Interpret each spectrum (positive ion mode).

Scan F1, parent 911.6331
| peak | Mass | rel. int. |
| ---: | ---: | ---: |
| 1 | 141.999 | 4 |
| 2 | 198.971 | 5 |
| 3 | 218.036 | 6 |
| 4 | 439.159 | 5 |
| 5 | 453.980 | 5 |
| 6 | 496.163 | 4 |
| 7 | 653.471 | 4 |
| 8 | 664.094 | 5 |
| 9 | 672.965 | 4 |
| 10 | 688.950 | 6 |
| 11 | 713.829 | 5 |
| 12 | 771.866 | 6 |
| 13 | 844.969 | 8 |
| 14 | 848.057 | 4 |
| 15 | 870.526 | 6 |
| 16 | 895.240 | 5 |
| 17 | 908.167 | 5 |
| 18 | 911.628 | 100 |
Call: Ion formula probably C45H92NaO16+. This ion alone may not settle the call. Elutes at 6.2 min.

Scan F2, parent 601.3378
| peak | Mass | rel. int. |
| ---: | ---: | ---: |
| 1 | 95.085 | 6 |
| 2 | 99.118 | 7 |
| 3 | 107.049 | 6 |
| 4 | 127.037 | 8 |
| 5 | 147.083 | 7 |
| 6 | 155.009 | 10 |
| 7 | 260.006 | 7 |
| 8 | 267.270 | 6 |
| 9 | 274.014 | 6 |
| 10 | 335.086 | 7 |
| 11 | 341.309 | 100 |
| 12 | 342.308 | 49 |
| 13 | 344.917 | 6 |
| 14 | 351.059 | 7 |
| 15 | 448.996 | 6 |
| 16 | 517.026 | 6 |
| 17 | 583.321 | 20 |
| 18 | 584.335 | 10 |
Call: Ion formula probably C27H54O12P+. This scan alone may not settle the call. Elutes at 6.2 min.

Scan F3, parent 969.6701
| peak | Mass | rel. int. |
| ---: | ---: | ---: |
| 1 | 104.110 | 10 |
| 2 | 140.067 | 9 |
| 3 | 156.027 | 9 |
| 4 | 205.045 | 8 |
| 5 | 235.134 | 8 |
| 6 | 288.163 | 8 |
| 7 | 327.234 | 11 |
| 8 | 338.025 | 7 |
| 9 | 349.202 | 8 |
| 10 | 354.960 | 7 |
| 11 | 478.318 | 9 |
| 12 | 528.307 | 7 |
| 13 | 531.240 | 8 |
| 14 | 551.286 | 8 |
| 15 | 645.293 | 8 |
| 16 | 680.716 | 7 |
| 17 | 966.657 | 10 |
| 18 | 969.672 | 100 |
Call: Ion formula probably C48H98NaO17+. This ion alone may not settle the call. Elutes at 6.4 min.

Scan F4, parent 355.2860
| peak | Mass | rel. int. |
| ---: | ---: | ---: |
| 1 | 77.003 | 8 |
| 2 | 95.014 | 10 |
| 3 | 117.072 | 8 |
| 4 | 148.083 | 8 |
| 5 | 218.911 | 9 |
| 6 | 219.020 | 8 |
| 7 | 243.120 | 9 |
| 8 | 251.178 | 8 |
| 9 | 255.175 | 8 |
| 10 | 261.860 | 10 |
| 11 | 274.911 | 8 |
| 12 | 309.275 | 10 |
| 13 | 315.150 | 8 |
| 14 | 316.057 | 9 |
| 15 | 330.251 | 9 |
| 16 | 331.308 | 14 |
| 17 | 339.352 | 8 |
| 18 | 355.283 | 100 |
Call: Ion formula probably C21H39O4+. This scan alone may not settle the call. Elutes at 6.6 min.

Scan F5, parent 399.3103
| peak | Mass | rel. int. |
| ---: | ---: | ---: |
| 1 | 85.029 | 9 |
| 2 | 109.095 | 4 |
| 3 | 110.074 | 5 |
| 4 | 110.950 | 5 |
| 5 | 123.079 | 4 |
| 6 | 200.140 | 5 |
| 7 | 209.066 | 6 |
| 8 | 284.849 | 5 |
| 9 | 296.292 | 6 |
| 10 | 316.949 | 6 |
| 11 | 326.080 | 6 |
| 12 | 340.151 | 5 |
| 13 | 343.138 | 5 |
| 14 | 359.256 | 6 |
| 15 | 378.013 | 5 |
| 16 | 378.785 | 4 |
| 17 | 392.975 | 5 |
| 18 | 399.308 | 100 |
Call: Ion formula probably C21H44NaO5+. This ion alone may not settle the call. Elutes at 6.6 min.

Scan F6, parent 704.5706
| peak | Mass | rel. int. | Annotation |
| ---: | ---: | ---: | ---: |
| 1 | 104.106 | 5 | C5H14NO+ |
| 2 | 147.118 | 3 |  |
| 3 | 177.011 | 3 |  |
| 4 | 184.073 | 100 |  |
| 5 | 185.077 | 10 |  |
| 6 | 252.874 | 3 |  |
| 7 | 282.037 | 3 |  |
| 8 | 355.409 | 4 |  |
| 9 | 423.846 | 4 |  |
| 10 | 520.529 | 4 |  |
| 11 | 566.560 | 10 | C35H72N3O2+ loss of C3H7O4P |
| 12 | 702.548 | 3 |  |
| 13 | 704.572 | 11 | C38H79N3O6P+ precursor |
Call: Likely formula C38H75N2O6P ([M+NH4]+, ion C38H79N3O6P+). (p = 0.74). Elutes at 6.6 min.

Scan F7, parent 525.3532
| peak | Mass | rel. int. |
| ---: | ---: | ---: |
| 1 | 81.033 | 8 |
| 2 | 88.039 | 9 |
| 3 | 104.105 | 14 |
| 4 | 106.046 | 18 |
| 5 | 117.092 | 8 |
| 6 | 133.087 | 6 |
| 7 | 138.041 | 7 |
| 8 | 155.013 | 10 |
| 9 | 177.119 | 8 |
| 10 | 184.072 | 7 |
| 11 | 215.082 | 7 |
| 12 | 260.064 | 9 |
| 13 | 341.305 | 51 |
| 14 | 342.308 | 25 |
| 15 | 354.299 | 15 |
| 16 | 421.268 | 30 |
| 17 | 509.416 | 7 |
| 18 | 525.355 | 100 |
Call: Low-mass fragments fit 88.039 C3H6NO2+. No formula scored well. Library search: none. Elutes at 6.6 min.

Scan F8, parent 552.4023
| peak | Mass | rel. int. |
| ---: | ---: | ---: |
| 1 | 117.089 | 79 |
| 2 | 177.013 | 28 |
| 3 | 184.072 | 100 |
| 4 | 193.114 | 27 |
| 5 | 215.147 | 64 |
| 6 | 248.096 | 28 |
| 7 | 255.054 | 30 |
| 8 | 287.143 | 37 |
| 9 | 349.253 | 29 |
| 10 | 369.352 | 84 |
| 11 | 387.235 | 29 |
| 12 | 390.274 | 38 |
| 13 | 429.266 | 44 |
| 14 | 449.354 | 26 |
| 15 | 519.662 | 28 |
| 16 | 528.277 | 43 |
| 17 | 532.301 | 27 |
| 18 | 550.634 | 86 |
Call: Ion formula probably C28H59NO7P+. Some main peaks are unassigned, so the spectrum may be mixed. Elutes at 6.9 min.

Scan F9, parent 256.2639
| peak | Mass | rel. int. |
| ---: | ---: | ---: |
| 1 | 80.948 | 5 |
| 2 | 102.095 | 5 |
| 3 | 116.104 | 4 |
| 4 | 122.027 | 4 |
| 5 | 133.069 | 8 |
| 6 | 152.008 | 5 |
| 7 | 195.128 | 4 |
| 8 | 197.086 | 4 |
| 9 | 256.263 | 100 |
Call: Ion formula probably C16H34NO+. This scan alone may not settle the call. Elutes at 6.9 min.

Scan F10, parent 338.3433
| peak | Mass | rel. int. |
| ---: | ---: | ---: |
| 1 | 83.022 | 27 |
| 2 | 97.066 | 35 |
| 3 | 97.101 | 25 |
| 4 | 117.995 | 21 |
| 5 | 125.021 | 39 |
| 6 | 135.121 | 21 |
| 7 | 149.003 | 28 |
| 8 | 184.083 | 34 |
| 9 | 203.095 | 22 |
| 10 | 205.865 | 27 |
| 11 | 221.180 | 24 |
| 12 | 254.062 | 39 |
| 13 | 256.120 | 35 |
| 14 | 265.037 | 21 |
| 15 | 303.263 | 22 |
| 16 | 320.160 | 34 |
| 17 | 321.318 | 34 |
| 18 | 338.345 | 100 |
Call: Ion formula probably C22H44NO+. This scan alone may not settle the call. Elutes at 7.0 min.

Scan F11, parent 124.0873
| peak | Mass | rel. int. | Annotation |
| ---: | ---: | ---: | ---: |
| 1 | 83.060 | 16 | C4H7N2+ loss of C2H3N |
| 2 | 108.957 | 5 |  |
| 3 | 124.086 | 100 | C6H10N3+ precursor |
Call: Composition C6H10N3+; not identified further. This scan alone may not settle the call. (p = 0.92). Elutes at 7.0 min.

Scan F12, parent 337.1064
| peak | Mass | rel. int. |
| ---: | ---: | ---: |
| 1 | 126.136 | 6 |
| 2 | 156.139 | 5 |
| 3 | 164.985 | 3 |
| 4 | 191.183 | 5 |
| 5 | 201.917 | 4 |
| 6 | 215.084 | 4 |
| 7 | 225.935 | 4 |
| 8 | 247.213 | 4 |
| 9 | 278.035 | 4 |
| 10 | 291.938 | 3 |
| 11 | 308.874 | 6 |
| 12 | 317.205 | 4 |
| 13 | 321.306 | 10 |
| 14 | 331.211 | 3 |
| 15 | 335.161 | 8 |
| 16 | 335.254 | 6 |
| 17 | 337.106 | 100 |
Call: Ion formula probably C18H18NaO5+. This scan alone may not settle the call. Elutes at 7.0 min.

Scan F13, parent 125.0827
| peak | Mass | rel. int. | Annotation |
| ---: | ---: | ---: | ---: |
| 1 | 82.052 | 96 |  |
| 2 | 83.060 | 100 | C4H7N2+ loss of CH2N2 |
| 3 | 96.043 | 100 |  |
Call: Likely formula C5H8N4 ([M+H]+, ion C5H9N4+). (p = 0.90). Elutes at 7.2 min.

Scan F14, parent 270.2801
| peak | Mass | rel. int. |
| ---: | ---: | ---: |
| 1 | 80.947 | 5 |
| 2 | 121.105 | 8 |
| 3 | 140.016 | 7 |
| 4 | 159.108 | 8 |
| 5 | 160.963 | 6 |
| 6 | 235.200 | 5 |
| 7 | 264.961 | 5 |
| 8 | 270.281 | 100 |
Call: Ion formula probably C17H36NO+. This scan alone may not settle the call. Elutes at 7.2 min.

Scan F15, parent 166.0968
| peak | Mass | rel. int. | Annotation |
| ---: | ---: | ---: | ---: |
| 1 | 76.029 | 12 |  |
| 2 | 84.961 | 18 |  |
| 3 | 106.066 | 9 | C7H8N+ loss of CH4N2O |
| 4 | 107.060 | 11 | C6H7N2+ loss of C2H5NO |
| 5 | 109.046 | 11 |  |
| 6 | 121.081 | 7 |  |
| 7 | 124.087 | 71 | C6H10N3+ loss of C2H2O |
| 8 | 148.055 | 9 |  |
| 9 | 149.072 | 6 | C8H9N2O+ loss of NH3 |
| 10 | 149.089 | 11 |  |
| 11 | 150.066 | 5 | C7H8N3O+ loss of CH4 |
| 12 | 166.096 | 100 | C8H12N3O+ precursor |
Call: Likely formula C8H11N3O ([M+H]+, ion C8H12N3O+). This scan alone may not settle the call. (p = 0.74). Elutes at 7.4 min.

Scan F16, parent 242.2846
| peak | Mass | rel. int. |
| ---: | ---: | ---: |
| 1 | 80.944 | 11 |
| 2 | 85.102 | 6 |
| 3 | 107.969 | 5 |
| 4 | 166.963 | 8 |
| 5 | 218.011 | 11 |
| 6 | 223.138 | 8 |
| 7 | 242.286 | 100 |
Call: Composition C16H36N+; not identified further. Elutes at 7.4 min.

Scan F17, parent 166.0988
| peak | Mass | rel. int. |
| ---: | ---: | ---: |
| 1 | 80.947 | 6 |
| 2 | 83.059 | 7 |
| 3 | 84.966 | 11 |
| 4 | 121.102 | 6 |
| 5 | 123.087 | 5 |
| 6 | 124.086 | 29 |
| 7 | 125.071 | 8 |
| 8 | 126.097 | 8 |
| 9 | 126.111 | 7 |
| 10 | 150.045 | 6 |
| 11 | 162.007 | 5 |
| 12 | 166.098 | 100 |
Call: Ion formula probably C8H12N3O+. This scan alone may not settle the call. Elutes at 7.4 min.

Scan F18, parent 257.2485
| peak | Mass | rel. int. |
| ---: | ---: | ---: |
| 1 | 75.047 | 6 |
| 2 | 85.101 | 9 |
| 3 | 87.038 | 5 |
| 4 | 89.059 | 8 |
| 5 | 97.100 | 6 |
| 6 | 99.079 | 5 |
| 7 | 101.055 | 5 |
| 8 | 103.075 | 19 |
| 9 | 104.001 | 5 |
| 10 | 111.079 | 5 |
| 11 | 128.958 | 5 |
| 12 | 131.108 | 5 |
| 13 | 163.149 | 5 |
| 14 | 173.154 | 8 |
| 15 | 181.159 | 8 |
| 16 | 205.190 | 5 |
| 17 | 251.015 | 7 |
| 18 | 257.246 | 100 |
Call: Composition C16H33O2+; not identified further. Elutes at 7.5 min.

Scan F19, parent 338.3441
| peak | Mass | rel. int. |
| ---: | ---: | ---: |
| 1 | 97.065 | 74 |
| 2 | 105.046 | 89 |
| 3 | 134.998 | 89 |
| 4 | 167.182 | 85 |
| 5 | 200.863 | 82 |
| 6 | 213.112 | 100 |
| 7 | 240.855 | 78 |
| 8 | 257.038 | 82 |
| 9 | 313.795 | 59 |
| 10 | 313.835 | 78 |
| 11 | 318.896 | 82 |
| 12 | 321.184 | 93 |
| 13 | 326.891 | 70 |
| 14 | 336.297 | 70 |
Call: Ion formula probably C22H44NO+. This scan alone may not settle the call. Elutes at 7.6 min.

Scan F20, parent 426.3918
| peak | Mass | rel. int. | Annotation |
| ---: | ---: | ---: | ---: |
| 1 | 122.103 | 4 |  |
| 2 | 133.110 | 4 |  |
| 3 | 138.130 | 21 |  |
| 4 | 139.111 | 4 | C9H15O+ |
| 5 | 150.973 | 4 |  |
| 6 | 166.124 | 14 | C10H16NO+ |
| 7 | 177.115 | 6 |  |
| 8 | 180.993 | 3 |  |
| 9 | 184.130 | 43 |  |
| 10 | 185.142 | 9 |  |
| 11 | 242.281 | 19 |  |
| 12 | 377.710 | 4 |  |
| 13 | 380.390 | 8 | C25H50NO+ loss of CH2O2 |
| 14 | 382.380 | 4 |  |
| 15 | 408.382 | 100 | C26H50NO2+ loss of H2O |
| 16 | 409.333 | 5 |  |
| 17 | 409.385 | 29 |  |
| 18 | 426.393 | 64 | C26H52NO3+ precursor |
Call: Composition C26H52NO3+; not identified further. This scan alone may not settle the call. (p = 0.91). Elutes at 7.7 min.

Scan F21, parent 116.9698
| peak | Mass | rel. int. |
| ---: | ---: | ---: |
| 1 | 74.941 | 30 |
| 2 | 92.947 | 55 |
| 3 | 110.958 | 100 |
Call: Likely inorganic or metal-containing ion. (p = 0.80). Elutes at 7.8 min.

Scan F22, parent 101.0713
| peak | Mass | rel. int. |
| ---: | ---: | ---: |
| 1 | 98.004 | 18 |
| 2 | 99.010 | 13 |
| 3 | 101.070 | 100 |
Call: Ion formula probably C4H9N2O+. Elutes at 7.8 min.

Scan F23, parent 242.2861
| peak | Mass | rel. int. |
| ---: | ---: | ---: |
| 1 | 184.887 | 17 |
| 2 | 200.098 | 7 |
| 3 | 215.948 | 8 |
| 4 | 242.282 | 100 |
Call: Ion formula probably C16H36N+. This scan alone may not settle the call. Elutes at 7.9 min.

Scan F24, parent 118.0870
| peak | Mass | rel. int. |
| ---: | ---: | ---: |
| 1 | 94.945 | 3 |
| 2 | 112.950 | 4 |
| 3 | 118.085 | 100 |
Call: Ion formula probably C5H12NO2+. This scan alone may not settle the call. Elutes at 8.0 min.

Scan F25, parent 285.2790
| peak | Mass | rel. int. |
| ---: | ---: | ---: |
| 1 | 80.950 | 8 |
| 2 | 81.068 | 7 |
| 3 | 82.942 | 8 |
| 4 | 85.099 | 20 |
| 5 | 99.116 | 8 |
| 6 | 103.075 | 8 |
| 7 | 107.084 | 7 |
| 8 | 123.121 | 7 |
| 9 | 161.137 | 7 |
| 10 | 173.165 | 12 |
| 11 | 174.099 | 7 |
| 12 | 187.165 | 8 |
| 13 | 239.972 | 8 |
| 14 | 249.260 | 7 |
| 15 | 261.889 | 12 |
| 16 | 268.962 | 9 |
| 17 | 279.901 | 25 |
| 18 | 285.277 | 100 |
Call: Likely formula C18H36O2 ([M+H]+, ion C18H37O2+). Elutes at 8.0 min.

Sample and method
Acquired on: impact
Run type: blank
Method: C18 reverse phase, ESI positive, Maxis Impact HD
Data set: Malawi Legume Study
Keywords: Stool, metabolomics
